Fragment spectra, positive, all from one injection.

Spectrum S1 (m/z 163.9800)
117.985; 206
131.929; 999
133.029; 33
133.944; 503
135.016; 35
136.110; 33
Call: Likely inorganic or metal-containing ion. A better scan would help confirm this. Estimated probability 0.78. RT 1173 s.

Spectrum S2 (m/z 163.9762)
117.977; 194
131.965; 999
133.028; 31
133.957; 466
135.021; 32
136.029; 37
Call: Likely iron adduct ion: FeC3H8O4+. A better scan would help confirm this. Estimated probability 0.86. RT 1169 s.

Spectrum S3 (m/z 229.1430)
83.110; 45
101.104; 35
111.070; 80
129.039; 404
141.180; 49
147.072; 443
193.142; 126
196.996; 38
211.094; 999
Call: Tentative composition C12H21O4+. A better scan would help confirm this. Some main peaks are unassigned, so the spectrum may be mixed. RT 1169 s.

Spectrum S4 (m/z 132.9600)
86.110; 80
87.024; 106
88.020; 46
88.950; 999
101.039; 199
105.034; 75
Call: Likely inorganic or metal-containing ion. A better scan would help confirm this. Estimated probability 0.78. RT 1177 s.

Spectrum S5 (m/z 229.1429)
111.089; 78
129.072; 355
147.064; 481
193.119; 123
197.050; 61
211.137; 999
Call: Tentative composition C12H21O4+. A better scan would help confirm this. Some main peaks are unassigned, so the spectrum may be mixed. RT 1175 s.

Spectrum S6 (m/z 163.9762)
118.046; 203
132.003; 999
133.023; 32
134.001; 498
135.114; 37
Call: Likely inorganic or metal-containing ion. A better scan would help confirm this. Estimated probability 0.65. RT 1168 s.

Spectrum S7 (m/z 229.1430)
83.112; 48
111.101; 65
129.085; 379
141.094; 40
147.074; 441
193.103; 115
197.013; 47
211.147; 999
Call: Tentative composition C12H21O4+. A better scan would help confirm this. Some main peaks are unassigned, so the spectrum may be mixed. RT 1174 s.

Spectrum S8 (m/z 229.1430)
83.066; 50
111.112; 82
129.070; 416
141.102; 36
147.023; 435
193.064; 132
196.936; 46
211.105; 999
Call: Tentative composition C12H21O4+. A better scan would help confirm this. Some main peaks are unassigned, so the spectrum may be mixed. RT 1170 s.

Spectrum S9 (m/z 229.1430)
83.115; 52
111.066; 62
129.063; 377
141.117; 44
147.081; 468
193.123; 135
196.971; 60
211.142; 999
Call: Tentative composition C12H21O4+. A better scan would help confirm this. Some main peaks are unassigned, so the spectrum may be mixed. RT 1171 s.

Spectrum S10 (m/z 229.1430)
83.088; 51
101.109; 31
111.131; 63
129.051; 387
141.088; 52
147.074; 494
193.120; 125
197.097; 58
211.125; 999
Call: Tentative composition C12H21O4+. Some main peaks are unassigned, so the spectrum may be mixed. RT 1167 s.

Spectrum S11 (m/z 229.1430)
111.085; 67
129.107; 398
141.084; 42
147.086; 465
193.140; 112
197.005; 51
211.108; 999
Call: Tentative composition C12H21O4+. A better scan would help confirm this. Some main peaks are unassigned, so the spectrum may be mixed. RT 1176 s.

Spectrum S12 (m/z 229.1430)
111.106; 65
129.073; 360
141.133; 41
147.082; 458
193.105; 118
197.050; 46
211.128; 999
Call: C12H21O4+; most likely C12H20O4 as [M+H]+. No structure assigned. Some main peaks are unassigned, so the spectrum may be mixed. RT 1172 s.

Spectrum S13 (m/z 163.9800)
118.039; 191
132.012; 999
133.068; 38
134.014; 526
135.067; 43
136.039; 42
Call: Likely inorganic or metal-containing ion. A better scan would help confirm this. Estimated probability 0.78. RT 1176 s.

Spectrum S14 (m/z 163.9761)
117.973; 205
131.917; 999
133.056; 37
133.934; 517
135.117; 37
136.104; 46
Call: Likely inorganic or metal-containing ion. A better scan would help confirm this. Estimated probability 0.71. RT 1175 s.

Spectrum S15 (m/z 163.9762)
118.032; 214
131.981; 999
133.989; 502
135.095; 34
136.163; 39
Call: Likely inorganic or metal-containing ion. A better scan would help confirm this. Estimated probability 0.74. RT 1172 s.

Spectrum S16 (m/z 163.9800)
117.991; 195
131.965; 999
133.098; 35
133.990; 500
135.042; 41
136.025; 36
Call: Likely inorganic or metal-containing ion. A better scan would help confirm this. Estimated probability 0.78. RT 1174 s.

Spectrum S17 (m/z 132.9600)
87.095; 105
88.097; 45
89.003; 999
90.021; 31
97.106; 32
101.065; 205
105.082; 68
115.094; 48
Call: Likely inorganic or metal-containing ion. A better scan would help confirm this. Estimated probability 0.78. RT 1169 s.

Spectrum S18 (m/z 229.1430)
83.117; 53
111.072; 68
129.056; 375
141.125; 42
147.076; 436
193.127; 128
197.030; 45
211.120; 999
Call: Tentative composition C12H21O4+. A better scan would help confirm this. Some main peaks are unassigned, so the spectrum may be mixed. RT 1166 s.

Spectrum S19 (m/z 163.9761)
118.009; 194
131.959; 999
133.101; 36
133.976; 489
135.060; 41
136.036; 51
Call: Likely inorganic or metal-containing ion. A better scan would help confirm this. Estimated probability 0.66. RT 1170 s.

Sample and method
Sample origin: Homo sapiens
MS platform: LTQ Orbitrap Velos (Thermo Scientific)
Preparation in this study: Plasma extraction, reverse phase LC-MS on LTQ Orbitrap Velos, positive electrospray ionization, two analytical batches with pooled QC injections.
Material: maternal plasma
Data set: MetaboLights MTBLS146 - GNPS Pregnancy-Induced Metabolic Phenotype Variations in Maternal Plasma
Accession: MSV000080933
